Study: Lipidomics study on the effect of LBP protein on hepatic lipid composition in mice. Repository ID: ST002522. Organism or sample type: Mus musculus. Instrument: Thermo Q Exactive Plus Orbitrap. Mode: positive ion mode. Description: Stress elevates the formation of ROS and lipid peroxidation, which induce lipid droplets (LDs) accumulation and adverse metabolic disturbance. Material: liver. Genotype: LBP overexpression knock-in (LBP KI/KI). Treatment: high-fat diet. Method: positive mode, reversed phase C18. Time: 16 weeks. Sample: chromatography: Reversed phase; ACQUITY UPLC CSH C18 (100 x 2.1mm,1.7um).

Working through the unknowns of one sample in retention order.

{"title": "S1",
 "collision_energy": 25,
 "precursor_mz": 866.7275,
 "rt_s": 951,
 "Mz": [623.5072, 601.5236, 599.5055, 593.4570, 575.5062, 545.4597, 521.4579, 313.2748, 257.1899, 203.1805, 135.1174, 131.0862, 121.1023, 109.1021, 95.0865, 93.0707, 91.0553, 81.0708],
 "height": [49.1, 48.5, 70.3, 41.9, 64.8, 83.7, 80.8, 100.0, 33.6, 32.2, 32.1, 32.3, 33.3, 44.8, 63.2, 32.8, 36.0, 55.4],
 "assignment": ["C41H67O4+", "C39H69O4+", "", "", "C37H67O4+", "C35H61O4+", "", "", "", "C15H23+", "C10H15+", "C10H11+", "", "C8H13+", "C7H11+", "C7H9+", "C7H7+", "C6H9+"]}
The ion is C55H96NO6+. Likely class: Glycerolipids. Estimated probability 0.90.

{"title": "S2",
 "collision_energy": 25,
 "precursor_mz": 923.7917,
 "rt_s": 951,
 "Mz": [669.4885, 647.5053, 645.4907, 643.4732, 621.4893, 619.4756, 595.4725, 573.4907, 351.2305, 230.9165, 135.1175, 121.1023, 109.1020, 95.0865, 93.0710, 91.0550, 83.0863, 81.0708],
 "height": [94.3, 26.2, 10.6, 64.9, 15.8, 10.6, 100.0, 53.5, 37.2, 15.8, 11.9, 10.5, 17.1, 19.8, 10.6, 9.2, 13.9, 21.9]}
The ion is C59H104NO6+. What was isolated is the M+1 isotope of that ion. The spectrum may be mixed.

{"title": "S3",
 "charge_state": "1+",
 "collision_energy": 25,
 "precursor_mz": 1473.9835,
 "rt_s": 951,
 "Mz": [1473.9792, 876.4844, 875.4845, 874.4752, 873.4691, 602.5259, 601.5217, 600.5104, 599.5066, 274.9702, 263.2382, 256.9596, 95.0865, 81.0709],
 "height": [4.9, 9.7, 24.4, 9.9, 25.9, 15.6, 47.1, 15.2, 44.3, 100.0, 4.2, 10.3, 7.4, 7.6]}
Probably CL 72:7, C81H144O17P2, as [M+Na]+. Some main peaks are unassigned, so the spectrum may be mixed.

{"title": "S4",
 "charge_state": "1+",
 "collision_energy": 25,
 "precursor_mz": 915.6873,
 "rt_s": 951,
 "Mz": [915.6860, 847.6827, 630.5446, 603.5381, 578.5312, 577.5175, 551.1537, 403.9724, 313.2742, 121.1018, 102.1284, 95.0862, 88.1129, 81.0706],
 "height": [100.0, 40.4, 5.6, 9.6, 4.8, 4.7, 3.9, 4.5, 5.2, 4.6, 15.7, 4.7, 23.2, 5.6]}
By mass alone: 102.1284 C6H16N+, 95.0862 C7H11+, 88.1129 C5H14N+, 81.0706 C6H9+.

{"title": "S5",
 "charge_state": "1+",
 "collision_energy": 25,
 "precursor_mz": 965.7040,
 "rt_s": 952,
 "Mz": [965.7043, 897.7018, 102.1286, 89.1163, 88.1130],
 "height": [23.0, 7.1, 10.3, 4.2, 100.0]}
The ion is C61H98KO6+. Another ion of the same compound would help confirm this. Some main peaks are unassigned, so the spectrum may be mixed.

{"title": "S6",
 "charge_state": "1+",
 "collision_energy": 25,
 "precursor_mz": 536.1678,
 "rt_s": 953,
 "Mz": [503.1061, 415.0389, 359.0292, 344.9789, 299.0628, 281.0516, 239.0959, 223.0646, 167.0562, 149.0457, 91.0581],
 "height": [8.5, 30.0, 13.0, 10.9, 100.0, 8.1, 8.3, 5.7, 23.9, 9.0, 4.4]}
Likely siloxane background ion. Estimated probability 0.95.

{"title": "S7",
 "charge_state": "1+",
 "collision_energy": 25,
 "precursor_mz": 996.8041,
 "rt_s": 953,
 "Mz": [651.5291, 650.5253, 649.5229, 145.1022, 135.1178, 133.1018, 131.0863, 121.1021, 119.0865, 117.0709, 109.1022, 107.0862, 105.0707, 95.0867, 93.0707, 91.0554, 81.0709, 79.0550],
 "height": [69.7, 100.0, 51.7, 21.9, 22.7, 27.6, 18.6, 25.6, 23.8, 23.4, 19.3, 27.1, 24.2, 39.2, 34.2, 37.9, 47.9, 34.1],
 "assignment": ["C42H69NO4+•", "", "C43H69O4+", "C11H13+", "C10H15+", "C10H13+", "C10H11+", "", "C9H11+", "C9H9+", "C8H13+", "C8H11+", "C8H9+", "C7H11+", "C7H9+", "C7H7+", "C6H9+", "C6H7+"]}
The ion is C65H106NO6+. Likely class: Glycerolipids. Estimated probability 1.00.

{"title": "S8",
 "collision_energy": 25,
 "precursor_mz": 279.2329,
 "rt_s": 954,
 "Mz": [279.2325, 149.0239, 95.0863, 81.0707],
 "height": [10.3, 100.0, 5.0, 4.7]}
The ion is C18H31O2+. This scan alone may not settle the call. Some main peaks are unassigned, so the spectrum may be mixed. The spectrum may be mixed.

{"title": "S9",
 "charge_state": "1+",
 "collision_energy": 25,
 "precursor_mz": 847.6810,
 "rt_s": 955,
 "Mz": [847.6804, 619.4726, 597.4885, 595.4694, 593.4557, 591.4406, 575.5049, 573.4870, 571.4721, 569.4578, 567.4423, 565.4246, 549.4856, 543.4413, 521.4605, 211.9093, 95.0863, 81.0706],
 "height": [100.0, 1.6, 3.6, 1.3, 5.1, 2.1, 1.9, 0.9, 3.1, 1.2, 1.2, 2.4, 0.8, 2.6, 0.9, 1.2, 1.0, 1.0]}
By mass alone: 95.0863 C7H11+, 81.0706 C6H9+.

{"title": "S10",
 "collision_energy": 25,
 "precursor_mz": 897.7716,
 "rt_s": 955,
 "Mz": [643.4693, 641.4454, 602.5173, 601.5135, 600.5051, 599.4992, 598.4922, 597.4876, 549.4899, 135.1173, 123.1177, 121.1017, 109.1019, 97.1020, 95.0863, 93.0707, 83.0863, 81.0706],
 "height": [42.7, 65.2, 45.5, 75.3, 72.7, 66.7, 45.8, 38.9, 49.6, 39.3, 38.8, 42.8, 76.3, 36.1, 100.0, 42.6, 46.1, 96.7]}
By mass alone: 123.1177 C9H15+, 109.1019 C8H13+, 97.1020 C7H13+, 95.0863 C7H11+, 93.0707 C7H9+, 83.0863 C6H11+, 81.0706 C6H9+.

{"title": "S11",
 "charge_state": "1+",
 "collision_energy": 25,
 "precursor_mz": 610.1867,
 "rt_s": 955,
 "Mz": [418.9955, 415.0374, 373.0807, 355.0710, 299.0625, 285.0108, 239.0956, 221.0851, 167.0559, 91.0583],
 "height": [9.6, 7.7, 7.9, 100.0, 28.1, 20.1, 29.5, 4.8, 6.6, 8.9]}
Likely siloxane background ion. Estimated probability 0.95.

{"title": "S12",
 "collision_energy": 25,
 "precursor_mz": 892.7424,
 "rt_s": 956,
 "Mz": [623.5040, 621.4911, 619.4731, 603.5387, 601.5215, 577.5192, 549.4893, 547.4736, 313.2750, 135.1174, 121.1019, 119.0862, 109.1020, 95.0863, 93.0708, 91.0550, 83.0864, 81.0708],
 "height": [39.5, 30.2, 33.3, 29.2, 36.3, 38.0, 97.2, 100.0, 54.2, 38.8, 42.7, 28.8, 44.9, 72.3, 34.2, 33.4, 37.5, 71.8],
 "assignment": ["", "C41H65O4+", "", "C39H71O4+", "", "", "", "", "", "C10H15+", "", "C9H11+", "C8H13+", "C7H11+", "C7H9+", "C7H7+", "C6H11+", "C6H9+"]}
The ion is C57H98NO6+. Likely class: Glycerolipids. Estimated probability 0.98.

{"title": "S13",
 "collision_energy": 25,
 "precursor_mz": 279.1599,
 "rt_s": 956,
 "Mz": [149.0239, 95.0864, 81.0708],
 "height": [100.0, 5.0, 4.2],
 "assignment": ["C8H5O3+ loss of C8H18O", "C7H11+ loss of C9H12O4", "C6H9+ loss of C10H14O4"]}
Ion C16H23O4+, likely [M+H]+ of C16H22O4; structure open. Likely class: Benzene and substituted derivatives. Estimated probability 0.98.
Structure candidates for C16H22O4 [M+H]+, most likely first: Dibutyl phthalate, CCCCOC(=O)c1ccccc1C(=O)OCCCC: 0.30; Diisobutyl phthalate, CC(C)COC(=O)c1ccccc1C(=O)OCC(C)C: 0.07; MEHP, CCCCC(CC)COC(=O)c1ccccc1C(=O)O: 0.05; something else: 0.58

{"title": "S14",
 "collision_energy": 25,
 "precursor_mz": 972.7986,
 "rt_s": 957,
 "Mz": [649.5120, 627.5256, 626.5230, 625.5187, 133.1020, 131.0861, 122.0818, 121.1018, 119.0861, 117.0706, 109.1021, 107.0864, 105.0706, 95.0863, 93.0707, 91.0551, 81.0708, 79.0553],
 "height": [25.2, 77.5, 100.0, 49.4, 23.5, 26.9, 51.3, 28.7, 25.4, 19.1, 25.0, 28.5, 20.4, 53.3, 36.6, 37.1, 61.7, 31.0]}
The ion is C63H104NO6+. What was isolated is the M+2 isotope of that ion. Estimated probability 0.93.

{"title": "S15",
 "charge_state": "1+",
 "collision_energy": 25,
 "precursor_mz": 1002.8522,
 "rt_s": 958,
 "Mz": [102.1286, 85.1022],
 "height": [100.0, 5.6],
 "assignment": ["", "C6H13+"]}
The ion is C65H112NO6+. Likely class: Glycerolipids. This scan alone may not settle the call. Estimated probability 0.96.

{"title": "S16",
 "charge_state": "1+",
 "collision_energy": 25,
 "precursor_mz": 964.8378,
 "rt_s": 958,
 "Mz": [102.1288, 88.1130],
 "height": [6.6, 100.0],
 "assignment": ["C6H16N+", "C5H14N+"]}
Best ion formula, uncertain: C62H110NO6+. This scan alone may not settle the call. Estimated probability 0.71.

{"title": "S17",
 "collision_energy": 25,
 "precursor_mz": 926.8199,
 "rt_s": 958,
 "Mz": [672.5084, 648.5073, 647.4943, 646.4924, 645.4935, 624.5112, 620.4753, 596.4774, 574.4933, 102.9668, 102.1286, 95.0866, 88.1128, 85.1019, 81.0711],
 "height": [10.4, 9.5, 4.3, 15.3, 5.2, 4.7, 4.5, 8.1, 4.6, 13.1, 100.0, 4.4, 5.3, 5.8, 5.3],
 "assignment": ["", "", "", "", "", "", "", "", "", "", "", "C7H11+", "", "C6H13+", "C6H9+"]}
Best ion formula, uncertain: C59H108NO6+. Likely class: Glycerolipids. This scan alone may not settle the call. Estimated probability 0.85. The spectrum may be mixed.

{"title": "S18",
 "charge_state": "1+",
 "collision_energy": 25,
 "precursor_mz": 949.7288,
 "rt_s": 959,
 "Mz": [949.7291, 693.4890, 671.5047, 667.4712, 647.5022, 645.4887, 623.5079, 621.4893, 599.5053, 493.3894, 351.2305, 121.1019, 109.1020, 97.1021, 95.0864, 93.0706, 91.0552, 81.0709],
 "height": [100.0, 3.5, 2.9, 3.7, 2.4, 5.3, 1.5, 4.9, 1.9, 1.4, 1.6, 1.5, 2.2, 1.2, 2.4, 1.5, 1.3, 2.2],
 "assignment": ["C61H98NaO6+ precursor", "C45H66NaO4+", "C43H68NaO4+", "", "", "C41H66NaO4+", "", "C39H66NaO4+", "C37H68NaO4+", "C28H54NaO5+", "", "", "C8H13+", "C7H13+", "C7H11+", "C7H9+", "C7H7+", "C6H9+"]}
Best ion formula, uncertain: C61H98NaO6+.

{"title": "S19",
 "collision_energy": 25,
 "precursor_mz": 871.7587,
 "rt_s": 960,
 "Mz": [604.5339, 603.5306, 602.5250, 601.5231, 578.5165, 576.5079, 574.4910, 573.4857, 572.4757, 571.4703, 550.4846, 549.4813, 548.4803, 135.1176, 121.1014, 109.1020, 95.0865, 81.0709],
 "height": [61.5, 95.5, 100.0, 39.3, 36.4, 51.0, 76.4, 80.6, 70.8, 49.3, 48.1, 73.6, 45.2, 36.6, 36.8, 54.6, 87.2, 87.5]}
The ion is C55H100NO6+. Likely class: Glycerolipids. What was isolated is the M+1 isotope of that ion. Estimated probability 0.97.

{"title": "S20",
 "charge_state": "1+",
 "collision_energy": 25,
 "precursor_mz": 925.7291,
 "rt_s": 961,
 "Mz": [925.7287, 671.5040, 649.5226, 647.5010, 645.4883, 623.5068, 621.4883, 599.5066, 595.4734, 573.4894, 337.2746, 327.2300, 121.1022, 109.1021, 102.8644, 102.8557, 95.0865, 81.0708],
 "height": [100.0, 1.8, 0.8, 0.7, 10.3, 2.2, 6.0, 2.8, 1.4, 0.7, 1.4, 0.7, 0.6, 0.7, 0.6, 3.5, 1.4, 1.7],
 "assignment": ["C59H98NaO6+ precursor", "C43H68NaO4+", "", "", "C41H66NaO4+", "", "C39H66NaO4+", "", "C37H64NaO4+", "C35H66NaO4+", "C19H38NaO3+", "", "", "C8H13+", "", "", "C7H11+", "C6H9+"]}
Best ion formula, uncertain: C59H98NaO6+.

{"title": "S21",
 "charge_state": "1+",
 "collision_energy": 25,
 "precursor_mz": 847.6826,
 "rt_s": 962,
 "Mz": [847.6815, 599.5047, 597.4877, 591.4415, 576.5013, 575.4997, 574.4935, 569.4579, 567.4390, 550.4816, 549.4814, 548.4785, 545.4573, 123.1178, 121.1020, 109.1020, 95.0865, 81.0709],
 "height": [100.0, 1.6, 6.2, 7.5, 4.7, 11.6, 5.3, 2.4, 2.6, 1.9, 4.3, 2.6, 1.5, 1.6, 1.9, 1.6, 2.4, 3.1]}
The ion is C53H92NaO6+.

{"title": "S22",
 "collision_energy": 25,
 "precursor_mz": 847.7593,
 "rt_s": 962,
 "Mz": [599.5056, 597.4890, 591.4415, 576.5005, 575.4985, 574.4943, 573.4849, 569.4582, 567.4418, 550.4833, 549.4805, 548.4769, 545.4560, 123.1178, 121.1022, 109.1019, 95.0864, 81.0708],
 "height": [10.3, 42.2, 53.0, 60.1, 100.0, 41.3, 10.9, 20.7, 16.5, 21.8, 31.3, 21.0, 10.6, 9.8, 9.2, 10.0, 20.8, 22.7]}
The ion is C53H100NO6+. What was isolated is the M+1 isotope of that ion. The spectrum may be mixed.

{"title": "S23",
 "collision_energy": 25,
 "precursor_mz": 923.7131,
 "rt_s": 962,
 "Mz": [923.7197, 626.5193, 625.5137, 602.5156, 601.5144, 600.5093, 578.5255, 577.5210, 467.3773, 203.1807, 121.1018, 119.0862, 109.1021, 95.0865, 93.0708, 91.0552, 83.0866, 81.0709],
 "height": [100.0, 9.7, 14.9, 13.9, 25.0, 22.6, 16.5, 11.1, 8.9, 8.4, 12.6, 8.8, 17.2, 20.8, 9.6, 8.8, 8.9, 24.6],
 "assignment": ["C59H96NaO6+ precursor", "", "", "", "", "", "", "C35H70NaO4+", "C28H51O5+", "C15H23+", "", "C9H11+", "C8H13+", "C7H11+", "C7H9+", "C7H7+", "C6H11+", "C6H9+"]}
The ion is C59H96NaO6+. Likely class: Glycerolipids. This scan alone may not settle the call. Estimated probability 0.92. The spectrum may be mixed.

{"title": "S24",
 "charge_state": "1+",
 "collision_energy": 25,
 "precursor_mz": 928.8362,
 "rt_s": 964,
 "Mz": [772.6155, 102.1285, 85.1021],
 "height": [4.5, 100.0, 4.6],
 "assignment": ["", "", "C6H13+"]}
Best ion formula, uncertain: C59H110NO6+. Likely class: Glycerolipids. Estimated probability 0.90.

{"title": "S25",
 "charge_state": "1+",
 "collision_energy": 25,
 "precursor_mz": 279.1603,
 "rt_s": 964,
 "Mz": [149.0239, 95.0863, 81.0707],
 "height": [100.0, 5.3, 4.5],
 "assignment": ["C8H5O3+ loss of C8H18O", "C7H11+ loss of C9H12O4", "C6H9+ loss of C10H14O4"]}
Ion C16H23O4+, likely [M+H]+ of C16H22O4; structure open. Estimated probability 0.98.
Structure candidates for C16H22O4 [M+H]+, most likely first: Dibutyl phthalate, CCCCOC(=O)c1ccccc1C(=O)OCCCC: 0.30; Diisobutyl phthalate, CC(C)COC(=O)c1ccccc1C(=O)OCC(C)C: 0.07; MEHP, CCCCC(CC)COC(=O)c1ccccc1C(=O)O: 0.05; something else: 0.58
